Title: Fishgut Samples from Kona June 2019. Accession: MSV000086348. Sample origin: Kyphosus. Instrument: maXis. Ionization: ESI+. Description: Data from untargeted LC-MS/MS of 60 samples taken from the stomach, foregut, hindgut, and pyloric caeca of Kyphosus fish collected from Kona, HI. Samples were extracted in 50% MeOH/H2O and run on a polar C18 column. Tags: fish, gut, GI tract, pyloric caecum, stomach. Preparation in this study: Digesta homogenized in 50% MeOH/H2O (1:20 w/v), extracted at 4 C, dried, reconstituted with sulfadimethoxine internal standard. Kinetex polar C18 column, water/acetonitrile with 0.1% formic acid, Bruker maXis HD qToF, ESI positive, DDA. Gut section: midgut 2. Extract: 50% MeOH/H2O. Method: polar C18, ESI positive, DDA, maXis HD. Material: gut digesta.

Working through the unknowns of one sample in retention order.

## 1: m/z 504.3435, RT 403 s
504.3405 160 C24H52NNaO6P+ (precursor)
502.3223 31
501.3973 20
447.2748 34
446.2737 310
445.2690 999 C21H43NaO6P+ loss of C3H9N
444.2607 33
443.2528 78
401.2401 27
335.2600 68 C21H35O3+ loss of C3H17NNaO3P
195.0033 22
184.0731 26
173.0216 31
164.9903 22
146.9813 83 C2H5NaO4P+
121.1028 27
109.1020 25
107.0854 24
105.1132 26
104.1074 293 C5H14NO+
95.0858 25
86.0977 54
81.0704 21
Tentatively the lipid LPC O-16:0 (C24H52NO6P, [M+Na]+).

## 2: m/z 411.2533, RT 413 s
285.2202 69
267.2130 53
241.1944 46 C18H25+ loss of C8H10O4
201.1635 63 C15H21+
187.1499 65
173.1331 73 C13H17+
171.1160 51
165.0550 103 C9H9O3+
161.1323 78 C12H17+
159.1187 150
154.0216 46
153.0187 999 C7H5O4+
147.1167 76 C11H15+
145.1012 107 C11H13+
143.0871 51
139.0396 187 C7H7O3+
133.1019 156 C10H13+
131.0855 141 C10H11+
129.0695 65 C10H9+
126.0228 157
121.1008 67 C9H13+
119.0859 88 C9H11+
117.0714 77
109.1015 47 C8H13+
105.0698 112 C8H9+
93.0692 58 C7H9+
91.0545 111 C7H7+
79.0549 49 C6H7+
Tentatively CCC=CCC=CCC=CCC=CCC=CCCCC(=O)c1c(O)cc(O)cc1O or a related isomer (C26H34O4, [M+H]+).
Possible structures (probability): 0.48 CCC=CCC=CCC=CCC=CCC=CCCCC(=O)c1c(O)cc(O)cc1O as [M+H]+; 0.03 CCCC(O)CC=CCC=CCC=CCC=CCCCC(=O)c1c(O)cc(O)cc1O as [M+H-H2O]+; 0.49 something else

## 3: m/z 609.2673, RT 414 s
609.2720 162 C32H42NaO10+ (precursor)
568.3050 77
567.3003 302
566.2905 50
565.2809 49 C31H42NaO8+ loss of CO2
551.2688 173
539.2598 124 C29H40NaO8+ loss of C3H2O2
538.2549 182
537.2499 45 C31H37O8+ loss of CH5NaO2
494.2661 51
465.2249 45 C26H34NaO6+ loss of C6H8O4
450.2067 41
449.1961 67
434.2420 317 C26H35NaO4+•
433.2354 999 C26H34NaO4+ loss of C6H8O6
421.2515 38
199.0214 103 C6H8NaO6+
104.1078 67
Ion C32H42NaO10+, likely [M+Na]+ of C32H42O10; structure open. This scan alone may not settle the call.

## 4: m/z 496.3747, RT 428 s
496.3782 222 C25H55NO6P+ (precursor)
494.3615 72
494.3049 65
493.3023 116
478.3632 20
478.3228 25
333.2237 123
332.2193 428
313.2741 77 C19H37O3+ loss of C6H18NO3P
240.0957 27
236.1493 45
185.0777 39
184.0733 999 C5H15NO4P+
124.9997 169 C2H6O4P+
104.1076 557 C5H14NO+
86.0960 67 C5H12N+
Probably LPC O-17:0, C25H54NO6P, as [M+H]+.

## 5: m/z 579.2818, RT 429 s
579.2805 123 C25H48NaO11S+ (precursor)
481.3154 22
395.2772 28
355.2717 27
354.2698 210
353.2668 999 C19H38NaO4+
341.0512 67 C9H18NaO10S+
301.1418 39
249.0045 111
230.9940 56
149.0211 20
Probably SQMG 16:0, C25H48O11S, as [M+Na]+.

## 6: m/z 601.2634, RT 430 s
601.2632 999 C30H42NaO11+ (precursor)
345.0247 9
327.2357 9
301.1455 6 C18H21O4+
270.9869 70
221.1544 8 C14H21O2+
165.0901 6
Tentative composition C30H42NaO11+. This scan alone may not settle the call.

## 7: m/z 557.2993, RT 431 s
331.2862 30
315.2786 26
314.2781 190
313.2748 999 C19H37O3+
275.2587 27
258.2513 23
257.2484 113 C16H33O2+
240.2416 98
239.2376 536 C16H31O+
221.2267 46 C16H29+
191.0014 44 C6H7O5S+
165.1644 31
151.1483 26
137.1326 45 C10H17+
123.1171 75 C9H15+
109.1018 94 C8H13+
97.1017 33
95.0860 122 C7H11+
85.1015 67 C6H13+
83.0859 29
81.0698 28
Tentatively the lipid SQMG 16:0 (C25H48O11S, [M+H]+).

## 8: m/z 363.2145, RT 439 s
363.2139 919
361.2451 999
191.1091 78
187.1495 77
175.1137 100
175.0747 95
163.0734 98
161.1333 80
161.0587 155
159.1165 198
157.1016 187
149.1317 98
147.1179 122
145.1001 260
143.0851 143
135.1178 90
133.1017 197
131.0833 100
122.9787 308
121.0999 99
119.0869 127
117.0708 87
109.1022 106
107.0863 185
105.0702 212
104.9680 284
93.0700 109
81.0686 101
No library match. Formula: undetermined. Small ions: 161.1333 C12H17+, 159.1165 C12H15+, 157.1016 C12H13+, 147.1179 C11H15+, 143.0851 C11H11+, 135.1178 C10H15+, 133.1017 C10H13+, 117.0708 C9H9+, 109.1022 C8H13+, 107.0863 C8H11+, 105.0702 C8H9+, 93.0700 C7H9+.
